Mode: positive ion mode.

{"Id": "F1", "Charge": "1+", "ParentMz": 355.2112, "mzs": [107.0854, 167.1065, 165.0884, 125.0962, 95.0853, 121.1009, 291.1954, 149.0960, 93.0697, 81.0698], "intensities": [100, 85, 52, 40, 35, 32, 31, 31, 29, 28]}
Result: Precursor loses CH2O2 + H2O to 291.1954. Likely formula C19H30O6 ([M+H]+, ion C19H31O6+). Confidence 0.85. RT = 4.7 min

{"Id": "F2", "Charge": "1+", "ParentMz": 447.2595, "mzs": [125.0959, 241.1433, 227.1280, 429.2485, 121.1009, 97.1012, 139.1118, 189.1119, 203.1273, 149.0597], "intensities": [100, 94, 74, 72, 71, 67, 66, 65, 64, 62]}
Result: Precursor loses H2O to 429.2485. Best ion formula, uncertain: C22H39O9+. RT = 4.6 min

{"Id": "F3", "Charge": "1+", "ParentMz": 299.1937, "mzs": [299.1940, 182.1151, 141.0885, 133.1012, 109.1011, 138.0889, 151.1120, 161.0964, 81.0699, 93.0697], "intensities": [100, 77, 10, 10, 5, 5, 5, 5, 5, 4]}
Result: Small ions: 93.0697 C7H9+, 81.0699 C6H9+. Formula: undetermined. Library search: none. RT = 4.5 min

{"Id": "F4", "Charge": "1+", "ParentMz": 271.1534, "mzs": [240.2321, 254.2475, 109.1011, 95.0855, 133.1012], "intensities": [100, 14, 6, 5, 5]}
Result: Small ions: 109.1011 C8H13+, 95.0855 C7H11+. Formula: undetermined. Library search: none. RT = 4.7 min

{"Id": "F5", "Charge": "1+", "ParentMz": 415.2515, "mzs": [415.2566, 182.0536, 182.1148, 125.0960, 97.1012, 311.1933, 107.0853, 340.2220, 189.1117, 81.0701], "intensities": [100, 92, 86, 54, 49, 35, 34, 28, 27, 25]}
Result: Small ions: 107.0853 C8H11+, 97.1012 C7H13+, 81.0701 C6H9+. Formula: undetermined. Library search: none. RT = 4.5 min

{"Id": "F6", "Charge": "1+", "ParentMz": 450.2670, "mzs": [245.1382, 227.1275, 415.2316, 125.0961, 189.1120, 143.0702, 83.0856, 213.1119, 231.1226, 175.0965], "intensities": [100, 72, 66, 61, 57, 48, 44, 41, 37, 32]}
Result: Small ions: 143.0702 C7H11O3+, 83.0856 C6H11+. Formula: undetermined. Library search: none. RT = 4.7 min

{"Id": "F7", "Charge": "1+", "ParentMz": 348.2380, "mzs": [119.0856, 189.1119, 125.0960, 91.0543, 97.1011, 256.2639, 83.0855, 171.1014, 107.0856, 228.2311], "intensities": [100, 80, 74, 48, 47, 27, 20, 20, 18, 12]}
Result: Best ion formula, uncertain: C17H34NO6+. Confidence 0.53. RT = 4.7 min

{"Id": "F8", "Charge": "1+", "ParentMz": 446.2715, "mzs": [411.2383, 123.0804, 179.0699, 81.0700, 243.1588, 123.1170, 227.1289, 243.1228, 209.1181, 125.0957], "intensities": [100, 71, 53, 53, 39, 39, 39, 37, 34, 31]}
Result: Small ions: 123.1170 C9H15+, 81.0700 C6H9+. Formula: undetermined. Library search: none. RT = 4.5 min

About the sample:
Organism listed for the study: Homo sapiens
Instrument: Q Exactive
Extract: ethanol
Setting: house
Material: surface swab
Title: Homechem LCMS data
MassIVE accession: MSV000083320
